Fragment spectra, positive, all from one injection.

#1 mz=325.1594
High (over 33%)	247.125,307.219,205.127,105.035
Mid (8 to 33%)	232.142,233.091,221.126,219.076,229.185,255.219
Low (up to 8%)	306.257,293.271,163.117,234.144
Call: Ion formula C24H21O+; adduct and structure open. A better scan would help confirm this. Much of the strong signal is not assigned to this ion. Elutes at 1068 s.

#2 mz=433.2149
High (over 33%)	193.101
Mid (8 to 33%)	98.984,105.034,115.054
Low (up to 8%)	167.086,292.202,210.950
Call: Low-mass fragments fit 115.054 C9H7+. Formula candidates: C24H34O5P+ (90% of fragment height). Elutes at 1068 s.

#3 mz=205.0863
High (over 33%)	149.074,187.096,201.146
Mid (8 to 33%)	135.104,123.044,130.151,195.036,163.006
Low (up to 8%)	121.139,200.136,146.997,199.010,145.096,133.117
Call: Tentative composition C12H13O3+. A better scan would help confirm this. Much of the strong signal is not assigned to this ion. Elutes at 1071 s.

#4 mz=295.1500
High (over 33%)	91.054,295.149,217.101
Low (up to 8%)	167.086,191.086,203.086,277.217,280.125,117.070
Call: Tentative composition C23H19+. Elutes at 1072 s.
Assigned peaks: 295.149 = C23H19+ (precursor); 217.101 = C17H13+; 191.086 = C15H11+; 167.086 = C13H11+; 91.054 = C7H7+

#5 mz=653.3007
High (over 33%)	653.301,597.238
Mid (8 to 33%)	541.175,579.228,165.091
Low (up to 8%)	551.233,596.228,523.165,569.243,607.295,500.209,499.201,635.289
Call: Neutral losses: C4H8 to 597.238. Formula candidates: C29H49O16+ (93% of fragment height). The first would be C29H48O16 as [M+H]+. Under C29H49O16+: assigned ions: 597.238 C25H41O16+, 579.228 C25H39O15+, 551.233 C24H39O14+, 541.175 C21H33O16+, 523.165 C21H31O15+, 165.091 C10H13O2+. Elutes at 1080 s.

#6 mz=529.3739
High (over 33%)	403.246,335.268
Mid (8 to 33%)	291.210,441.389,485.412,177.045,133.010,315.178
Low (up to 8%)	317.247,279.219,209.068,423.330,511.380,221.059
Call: Ion formula C29H53O8+; adduct and structure open. A better scan would help confirm this. Much of the strong signal is not assigned to this ion. Elutes at 1088 s.

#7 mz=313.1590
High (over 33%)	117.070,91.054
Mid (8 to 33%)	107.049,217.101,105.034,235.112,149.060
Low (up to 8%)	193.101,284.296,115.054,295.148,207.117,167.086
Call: Tentative composition C23H21O+. This spectrum alone may not be enough to confirm it. Elutes at 1098 s.
Chance of each structure for C23H20O [M+H]+: 1,3,5-triphenylpent-4-en-1-one, O=C(CC(C=Cc1ccccc1)c1ccccc1)c1ccccc1, p=0.10; none of these, p=0.90
Assigned peaks: 235.112 = C17H15O+; 217.101 = C17H13+; 193.101 = C15H13+; 117.070 = C9H9+; 107.049 = C7H7O+; 105.034 = C7H5O+; 91.054 = C7H7+

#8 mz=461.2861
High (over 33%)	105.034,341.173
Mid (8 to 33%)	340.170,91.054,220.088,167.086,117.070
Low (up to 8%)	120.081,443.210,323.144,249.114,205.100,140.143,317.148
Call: Low-mass fragments fit 140.143 C9H18N+, 120.081 C8H10N+, 117.070 C9H9+, 91.054 C7H7+. Elutes at 1099 s.

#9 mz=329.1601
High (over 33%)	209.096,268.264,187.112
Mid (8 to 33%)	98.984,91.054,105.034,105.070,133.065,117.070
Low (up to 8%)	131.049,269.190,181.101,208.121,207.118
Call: Tentative composition C16H25O7+. This spectrum alone may not be enough to confirm it. Elutes at 1100 s.
Assigned peaks: 209.096 = C15H13O+; 187.112 = C13H15O+; 181.101 = C14H13+; 133.065 = C9H9O+; 131.049 = C9H7O+; 117.070 = C9H9+; 105.070 = C8H9+; 105.034 = C7H5O+; 91.054 = C7H7+

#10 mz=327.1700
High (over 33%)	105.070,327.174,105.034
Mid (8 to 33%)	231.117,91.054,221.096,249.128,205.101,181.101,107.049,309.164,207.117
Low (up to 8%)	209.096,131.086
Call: Low-mass fragments fit 131.086 C10H11+, 107.049 C7H7O+, 105.070 C8H9+, 91.054 C7H7+. Elutes at 1101 s.

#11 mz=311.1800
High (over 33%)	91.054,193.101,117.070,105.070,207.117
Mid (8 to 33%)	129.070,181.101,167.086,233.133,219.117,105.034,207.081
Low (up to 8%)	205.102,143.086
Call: Tentative composition C24H23+. Elutes at 1120 s.
Assigned peaks: 233.133 = C18H17+; 219.117 = C17H15+; 207.117 = C16H15+; 205.102 = C16H13+; 193.101 = C15H13+; 181.101 = C14H13+; 167.086 = C13H11+; 143.086 = C11H11+; 129.070 = C10H9+; 117.070 = C9H9+; 105.070 = C8H9+; 91.054 = C7H7+

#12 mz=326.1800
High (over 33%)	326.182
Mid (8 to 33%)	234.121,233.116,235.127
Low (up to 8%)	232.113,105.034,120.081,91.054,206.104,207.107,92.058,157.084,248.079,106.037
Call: Low-mass fragments fit 120.081 C8H10N+, 91.054 C7H7+. Elutes at 1126 s.

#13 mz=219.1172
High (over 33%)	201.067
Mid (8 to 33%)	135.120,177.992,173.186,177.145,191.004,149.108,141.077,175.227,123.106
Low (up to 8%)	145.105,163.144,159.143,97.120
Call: Unassigned. Elutes at 1131 s.

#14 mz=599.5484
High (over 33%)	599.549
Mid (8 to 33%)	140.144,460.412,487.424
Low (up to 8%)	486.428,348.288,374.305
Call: Ion C35H67N8+, likely [M+H]+ of C35H66N8; structure open. Elutes at 1131 s.
Chance of each structure for C35H66N8 [M+H]+: CC(C)(C)CC(C)(C)Nc1nc2nc(n1)N(C1CC(C)(C)NC(C)(C)C1)CCCCCCN2C1CC(C)(C)NC(C)(C)C1, p=0.25; Cc1nc(NC2CCCCC2)nc(N(CCCCCCN(C)C2CC(C)(C)NC(C)(C)C2)C2CC(C)(C)NC(C)(C)C2)n1, p=0.06; none of these, p=0.69
Assigned peaks: 599.549 = C35H67N8+ (precursor); 487.424 = C27H51N8+; 486.428 = C28H52N7+; 460.412 = C26H50N7+; 348.288 = C18H34N7+; 140.144 = C9H18N+

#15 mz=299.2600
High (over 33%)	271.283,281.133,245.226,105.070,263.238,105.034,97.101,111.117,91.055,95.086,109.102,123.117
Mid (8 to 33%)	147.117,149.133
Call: Low-mass fragments fit 123.117 C9H15+, 111.117 C8H15+, 109.102 C8H13+, 97.101 C7H13+, 95.086 C7H11+, 91.055 C7H7+. Elutes at 1139 s.

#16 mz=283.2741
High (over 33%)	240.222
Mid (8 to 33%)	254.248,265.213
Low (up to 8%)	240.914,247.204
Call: Ion formula C17H35N2O+; adduct and structure open. A better scan would help confirm this. Elutes at 1143 s.

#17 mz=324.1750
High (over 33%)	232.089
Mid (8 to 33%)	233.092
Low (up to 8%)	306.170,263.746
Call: Ion formula C24H22N+; adduct and structure open. A better scan would help confirm this. Much of the strong signal is not assigned to this ion. Elutes at 1149 s.

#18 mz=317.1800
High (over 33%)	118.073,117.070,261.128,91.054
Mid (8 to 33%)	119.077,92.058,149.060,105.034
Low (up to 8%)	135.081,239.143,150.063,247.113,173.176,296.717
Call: Low-mass fragments fit 117.070 C9H9+, 91.054 C7H7+. Elutes at 1152 s.

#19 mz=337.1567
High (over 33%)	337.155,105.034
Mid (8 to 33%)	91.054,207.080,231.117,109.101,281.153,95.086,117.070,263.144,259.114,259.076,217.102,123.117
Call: Low-mass fragments fit 123.117 C9H15+, 117.070 C9H9+, 109.101 C8H13+, 95.086 C7H11+, 91.054 C7H7+. Formula candidates: C23H22NaO+ (82% of fragment height). Elutes at 1158 s.

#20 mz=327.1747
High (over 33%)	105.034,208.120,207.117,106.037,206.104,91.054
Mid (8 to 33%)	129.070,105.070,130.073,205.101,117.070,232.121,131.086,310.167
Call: Ion C24H23O+, likely [M+H]+ of C24H22O; structure open. A better scan would help confirm this. Elutes at 1164 s.
Assigned peaks: 207.117 = C16H15+; 205.101 = C16H13+; 131.086 = C10H11+; 129.070 = C10H9+; 117.070 = C9H9+; 105.070 = C8H9+; 105.034 = C7H5O+; 91.054 = C7H7+

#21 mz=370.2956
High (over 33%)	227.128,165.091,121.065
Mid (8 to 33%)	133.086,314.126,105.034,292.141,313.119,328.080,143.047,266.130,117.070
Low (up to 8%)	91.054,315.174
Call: Ion C21H40NO4+, likely [M+NH4]+ of C21H36O4; structure open. Elutes at 1168 s.
Assigned peaks: 227.128 = C12H19O4+; 165.091 = C10H13O2+; 121.065 = C8H9O+; 117.070 = C9H9+; 105.034 = C7H5O+; 91.054 = C7H7+

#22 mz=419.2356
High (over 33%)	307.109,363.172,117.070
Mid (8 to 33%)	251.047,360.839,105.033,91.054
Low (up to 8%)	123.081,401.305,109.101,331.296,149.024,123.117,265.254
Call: Neutral losses: C4H8 to 363.172. Formula candidates: C24H36O4P+ (84% of fragment height). The first would be C24H35O4P as [M+H]+. Under C24H36O4P+: fragment formulas: 363.172 C20H28O4P+, 307.109 C16H20O4P+, 265.254 C18H33O+, 251.047 C12H12O4P+, 123.117 C9H15+, 123.081 C8H11O+, 117.070 C9H9+, 109.101 C8H13+, 105.033 C7H5O+, 91.054 C7H7+. Elutes at 1183 s.

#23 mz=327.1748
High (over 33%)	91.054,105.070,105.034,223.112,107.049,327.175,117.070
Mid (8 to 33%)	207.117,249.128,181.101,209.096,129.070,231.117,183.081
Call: Tentative composition C24H23O+. A better scan would help confirm this. Elutes at 1193 s.
Assigned peaks: 327.175 = C24H23O+ (precursor); 249.128 = C18H17O+; 231.117 = C18H15+; 223.112 = C16H15O+; 209.096 = C15H13O+; 207.117 = C16H15+; 183.081 = C13H11O+; 181.101 = C14H13+; 129.070 = C10H9+; 117.070 = C9H9+; 107.049 = C7H7O+; 105.070 = C8H9+; 105.034 = C7H5O+; 91.054 = C7H7+

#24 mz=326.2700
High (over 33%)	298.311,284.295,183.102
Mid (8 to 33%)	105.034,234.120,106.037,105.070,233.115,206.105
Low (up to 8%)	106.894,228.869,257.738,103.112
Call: Low-mass fragments fit 105.070 C8H9+, 103.112 C6H15O+. Elutes at 1195 s.

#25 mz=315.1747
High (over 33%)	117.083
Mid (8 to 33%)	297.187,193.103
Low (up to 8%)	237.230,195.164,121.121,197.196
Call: Tentative composition C23H23O+. A better scan would help confirm this. Much of the strong signal is not assigned to this ion. Elutes at 1202 s.

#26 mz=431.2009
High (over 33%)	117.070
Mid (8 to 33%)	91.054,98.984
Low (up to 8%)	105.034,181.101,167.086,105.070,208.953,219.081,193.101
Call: Formula candidates: C31H27O2+ (75% of fragment height). Under C31H27O2+: assigned ions: 181.101 C14H13+, 167.086 C13H11+, 117.070 C9H9+, 105.034 C7H5O+, 91.054 C7H7+. Elutes at 1206 s.

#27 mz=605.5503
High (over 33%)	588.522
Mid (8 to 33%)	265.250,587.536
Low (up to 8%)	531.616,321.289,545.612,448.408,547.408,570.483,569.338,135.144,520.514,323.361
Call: Ion formula C39H73O4+; adduct and structure open. A better scan would help confirm this. Elutes at 1217 s.

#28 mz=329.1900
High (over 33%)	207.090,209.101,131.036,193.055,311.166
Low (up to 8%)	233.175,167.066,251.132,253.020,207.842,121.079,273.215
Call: Tentative composition C24H25O+. A better scan would help confirm this. Much of the strong signal is not assigned to this ion. Elutes at 1227 s.

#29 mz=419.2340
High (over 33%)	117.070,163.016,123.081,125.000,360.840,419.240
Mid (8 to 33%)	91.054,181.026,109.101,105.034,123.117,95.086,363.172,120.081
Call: Neutral losses: C4H8 to 363.172. Low-mass fragments fit 123.117 C9H15+, 120.081 C8H10N+, 117.070 C9H9+, 109.101 C8H13+, 95.086 C7H11+, 91.054 C7H7+. Elutes at 1258 s.

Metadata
Source: Homo sapiens
Instrument: LTQ Orbitrap Velos
Preparation in this study: MPLEx chloroform/methanol extraction of cells; lipid (organic) phase dried and analysed by reversed-phase LC-MS/MS on LTQ Orbitrap Velos, positive mode, HSS T3 column.
Material: primary human airway epithelial cells
Treatment: icMERS-CoV infection
Method: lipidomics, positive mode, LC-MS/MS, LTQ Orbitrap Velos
Extract: MPLEx chloroform/methanol, lipid phase
Time: 12 h
Study: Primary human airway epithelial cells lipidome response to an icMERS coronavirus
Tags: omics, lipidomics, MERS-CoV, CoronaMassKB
